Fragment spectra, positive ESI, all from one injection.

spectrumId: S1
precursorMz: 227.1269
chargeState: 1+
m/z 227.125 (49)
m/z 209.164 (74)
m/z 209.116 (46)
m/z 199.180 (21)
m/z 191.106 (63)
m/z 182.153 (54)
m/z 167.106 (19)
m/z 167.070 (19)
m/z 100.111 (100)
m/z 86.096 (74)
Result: Mass differences fit H2O to 209.116, 2 H2O to 191.106, C2H4O2 to 167.106. Small ions: 167.106 C10H15O2+, 167.070 C9H11O3+, 86.096 C5H12N+. No confident formula. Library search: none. Retention time: 4.9 min.

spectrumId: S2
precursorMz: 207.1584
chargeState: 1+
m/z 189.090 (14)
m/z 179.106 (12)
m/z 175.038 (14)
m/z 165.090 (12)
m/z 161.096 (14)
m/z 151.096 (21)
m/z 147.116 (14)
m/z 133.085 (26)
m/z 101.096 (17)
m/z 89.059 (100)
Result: Tentatively Triethylene glycol monobutyl ether, CCCCOCCOCCOCCO (C10H22O4, [M+H]+). Likely class: Organooxygen compounds. Estimated probability 0.64. Retention time: 4.8 min.
Fragment ions: 89.059 C4H9O2+; 101.096 C6H13O+; 133.085 C6H13O3+ (C4H10O lost); 151.096 C6H15O4+ (C4H8 lost)
Candidates for C10H22O4 [M+H]+, with the chance of each: 64% Triethylene glycol monobutyl ether, CCCCOCCOCCOCCO; 36% none of these

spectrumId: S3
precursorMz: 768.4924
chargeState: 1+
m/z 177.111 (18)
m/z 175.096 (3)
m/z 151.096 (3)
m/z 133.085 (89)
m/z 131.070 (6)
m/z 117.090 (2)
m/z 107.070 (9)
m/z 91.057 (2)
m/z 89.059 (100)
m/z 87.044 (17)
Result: Ion C34H74NO17+, likely [M+NH4]+ of C34H70O17; structure open. Likely class: Organooxygen compounds. Estimated probability 0.89. Retention time: 4.5 min.
Fragment ions: 87.044 C4H7O2+; 89.059 C4H9O2+; 107.070 C4H11O3+; 131.070 C6H11O3+; 133.085 C6H13O3+; 177.111 C8H17O4+
Candidates for C34H70O17 [M+NH4]+, with the chance of each: 7% CCC(CO)(COCCOCCOCCOCCOCCOCCOCCO)COCCOCCOCCOCCOCCOCCOCCO (in silico); 4% CCC(COCCOCCOCCOCCO)(COCCOCCOCCOCCOCCO)COCCOCCOCCOCCOCCO (in silico); 89% none of these

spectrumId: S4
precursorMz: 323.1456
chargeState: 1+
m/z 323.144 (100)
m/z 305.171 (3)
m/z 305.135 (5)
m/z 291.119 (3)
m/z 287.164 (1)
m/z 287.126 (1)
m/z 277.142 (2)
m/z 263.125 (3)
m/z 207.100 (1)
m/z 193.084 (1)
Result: Ion C15H24NaO6+, likely [M+Na]+ of C15H24O6; structure open. This scan alone may not settle the call. Estimated probability 0.88. Retention time: 5.0 min.
Fragment ions: 193.084 C11H13O3+; 207.100 C12H15O3+; 263.125 C13H20NaO4+ (C2H4O2 lost); 291.119 C14H20NaO5+ (CH4O lost); 305.135 C15H22NaO5+ (H2O lost); 323.144 precursor

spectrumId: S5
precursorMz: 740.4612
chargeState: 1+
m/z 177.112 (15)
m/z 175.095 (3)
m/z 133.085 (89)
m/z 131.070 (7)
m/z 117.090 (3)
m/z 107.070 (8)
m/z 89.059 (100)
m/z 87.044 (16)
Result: [M+NH4]+ of C32H66O17, probably HO-PEG16-OH, OCCOCCOCCOCCOCCOCCOCCOCCOCCOCCOCCOCCOCCOCCOCCOCCO. Likely class: Organooxygen compounds. Estimated probability 0.84. Retention time: 4.5 min.
Fragment ions: 87.044 C4H7O2+; 89.059 C4H9O2+ from *CCOCCO; 107.070 C4H11O3+ from *OCCOCCO; 131.070 C6H11O3+; 133.085 C6H13O3+ from *CCOCCOCCO; 177.112 C8H17O4+ from *CCOCCOCCOCCO
Candidates for C32H66O17 [M+NH4]+, with the chance of each: 84% HO-PEG16-OH, OCCOCCOCCOCCOCCOCCOCCOCCOCCOCCOCCOCCOCCOCCOCCOCCO; 16% none of these

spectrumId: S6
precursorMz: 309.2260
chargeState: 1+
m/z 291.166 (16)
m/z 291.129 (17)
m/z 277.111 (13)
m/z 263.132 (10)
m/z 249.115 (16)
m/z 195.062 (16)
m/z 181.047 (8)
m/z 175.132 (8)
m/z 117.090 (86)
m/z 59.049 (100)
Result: [M+H]+ of C15H32O6; probably PPG (5), CC(O)COC(C)COC(C)COC(C)COC(C)CO or a near isomer. Likely class: Organooxygen compounds. This scan alone may not settle the call. Estimated probability 0.73. Retention time: 4.9 min.
Fragment ions: 59.049 C3H7O+; 117.090 C6H13O2+; 175.132 C9H19O3+
Candidates for C15H32O6 [M+H]+, with the chance of each: 39% PPG (5), CC(O)COC(C)COC(C)COC(C)COC(C)CO; 61% none of these

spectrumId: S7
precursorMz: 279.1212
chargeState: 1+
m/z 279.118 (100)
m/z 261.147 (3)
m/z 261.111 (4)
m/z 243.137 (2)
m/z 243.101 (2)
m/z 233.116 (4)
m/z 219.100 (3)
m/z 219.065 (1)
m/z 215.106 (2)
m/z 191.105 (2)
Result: Mass differences fit H2O to 261.111, CH2O2 to 233.116, C2H4O2 to 219.100, CH2O2 + H2O to 215.106. No confident formula. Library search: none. Retention time: 4.5 min.

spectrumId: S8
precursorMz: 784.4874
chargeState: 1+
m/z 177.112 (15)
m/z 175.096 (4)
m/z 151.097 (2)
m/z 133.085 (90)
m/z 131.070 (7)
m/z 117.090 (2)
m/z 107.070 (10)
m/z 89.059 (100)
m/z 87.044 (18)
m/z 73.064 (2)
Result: [M+NH4]+ of C34H70O18, probably HO-PEG17-OH, OCCOCCOCCOCCOCCOCCOCCOCCOCCOCCOCCOCCOCCOCCOCCOCCOCCO. Likely class: Organooxygen compounds. Estimated probability 0.87. Retention time: 4.6 min.
Fragment ions: 87.044 C4H7O2+; 89.059 C4H9O2+ from *CCOCCO; 107.070 C4H11O3+ from *OCCOCCO; 131.070 C6H11O3+; 133.085 C6H13O3+ from *CCOCCOCCO; 177.112 C8H17O4+ from *CCOCCOCCOCCO
Candidates for C34H70O18 [M+NH4]+, with the chance of each: 87% HO-PEG17-OH, OCCOCCOCCOCCOCCOCCOCCOCCOCCOCCOCCOCCOCCOCCOCCOCCOCCO; 13% none of these

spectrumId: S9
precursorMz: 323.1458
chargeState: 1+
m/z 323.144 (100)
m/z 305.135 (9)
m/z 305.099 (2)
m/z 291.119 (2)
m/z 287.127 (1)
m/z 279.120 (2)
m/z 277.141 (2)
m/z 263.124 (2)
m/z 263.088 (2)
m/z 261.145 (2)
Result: Tentative composition C15H24NaO6+. Estimated probability 0.83. Retention time: 4.5 min.
Fragment ions: 261.145 C14H22NaO3+ (CH2O3 lost); 263.088 C12H16NaO5+ (C3H8O lost); 263.124 C13H20NaO4+ (C2H4O2 lost); 277.141 C14H22NaO4+ (CH2O2 lost); 279.120 C13H20NaO5+ (C2H4O lost); 291.119 C14H20NaO5+ (CH4O lost); 305.135 C15H22NaO5+ (H2O lost); 323.144 precursor

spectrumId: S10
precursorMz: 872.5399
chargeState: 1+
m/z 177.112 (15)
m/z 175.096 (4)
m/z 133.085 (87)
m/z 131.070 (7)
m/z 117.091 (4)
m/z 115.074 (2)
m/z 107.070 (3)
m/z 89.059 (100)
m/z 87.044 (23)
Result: [M+NH4]+ of C38H78O20, probably OCCOCCOCCOCCOCCOCCOCCOCCOCCOCCOCCOCCOCCOCCOCCOCCOCCOCCOCCO. Likely class: Organooxygen compounds. Estimated probability 0.73. Retention time: 4.8 min.
Fragment ions: 87.044 C4H7O2+; 89.059 C4H9O2+ from *CCOCCO; 131.070 C6H11O3+; 133.085 C6H13O3+ from *CCOCCOCCO; 177.112 C8H17O4+ from *CCOCCOCCOCCO
Candidates for C38H78O20 [M+NH4]+, with the chance of each: 73% OCCOCCOCCOCCOCCOCCOCCOCCOCCOCCOCCOCCOCCOCCOCCOCCOCCOCCOCCO; 27% none of these

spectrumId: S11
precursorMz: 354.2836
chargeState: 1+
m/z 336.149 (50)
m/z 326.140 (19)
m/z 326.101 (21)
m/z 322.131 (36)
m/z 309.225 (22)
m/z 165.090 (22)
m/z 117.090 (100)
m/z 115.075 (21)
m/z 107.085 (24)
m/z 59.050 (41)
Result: Ion formula C17H40NO6+; adduct and structure open. This scan alone may not settle the call. Retention time: 5.0 min.

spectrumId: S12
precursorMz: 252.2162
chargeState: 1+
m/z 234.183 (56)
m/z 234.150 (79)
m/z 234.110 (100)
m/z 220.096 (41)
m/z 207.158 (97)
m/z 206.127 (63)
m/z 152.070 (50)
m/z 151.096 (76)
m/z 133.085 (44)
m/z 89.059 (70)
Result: Ion formula C12H30NO4+; adduct and structure open. This scan alone may not settle the call. Retention time: 4.8 min.

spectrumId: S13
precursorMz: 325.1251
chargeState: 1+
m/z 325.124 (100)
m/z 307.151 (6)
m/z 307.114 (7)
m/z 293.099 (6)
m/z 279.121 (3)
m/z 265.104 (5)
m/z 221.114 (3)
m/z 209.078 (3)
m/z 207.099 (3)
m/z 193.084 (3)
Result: Tentative composition C14H22NaO7+. This scan alone may not settle the call. Estimated probability 0.75. Retention time: 4.6 min.
Fragment ions: 193.084 C9H14NaO3+; 207.099 C10H16NaO3+; 209.078 C9H14NaO4+; 221.114 C11H18NaO3+; 265.104 C12H18NaO5+ (C2H4O2 lost); 293.099 C13H18NaO6+ (CH4O lost); 307.114 C14H20NaO6+ (H2O lost); 325.124 precursor

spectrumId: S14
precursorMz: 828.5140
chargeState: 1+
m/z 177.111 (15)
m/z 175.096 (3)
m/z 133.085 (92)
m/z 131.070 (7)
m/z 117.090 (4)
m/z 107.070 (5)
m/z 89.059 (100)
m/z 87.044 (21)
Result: [M+NH4]+ of C36H74O19, probably OCCOCCOCCOCCOCCOCCOCCOCCOCCOCCOCCOCCOCCOCCOCCOCCOCCOCCO. Likely class: Organooxygen compounds. Estimated probability 0.70. Retention time: 4.7 min.
Fragment ions: 87.044 C4H7O2+; 89.059 C4H9O2+ from *CCOCCO; 107.070 C4H11O3+ from *OCCOCCO; 117.090 C6H13O2+; 131.070 C6H11O3+; 133.085 C6H13O3+ from *CCOCCOCCO; 177.111 C8H17O4+ from *CCOCCOCCOCCO
Candidates for C36H74O19 [M+NH4]+, with the chance of each: 70% OCCOCCOCCOCCOCCOCCOCCOCCOCCOCCOCCOCCOCCOCCOCCOCCOCCOCCO; 30% none of these

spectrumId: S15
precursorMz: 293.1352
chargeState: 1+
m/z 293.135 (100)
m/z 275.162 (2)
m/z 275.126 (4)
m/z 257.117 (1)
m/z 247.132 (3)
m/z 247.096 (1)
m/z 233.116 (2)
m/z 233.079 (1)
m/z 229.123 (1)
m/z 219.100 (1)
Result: Tentative composition C14H22NaO5+. This scan alone may not settle the call. Retention time: 4.9 min.

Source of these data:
Source given for the study: environmental samples
MS platform: LTQ Orbitrap Elite
This injection: material: sea spray aerosol on filter
Dataset: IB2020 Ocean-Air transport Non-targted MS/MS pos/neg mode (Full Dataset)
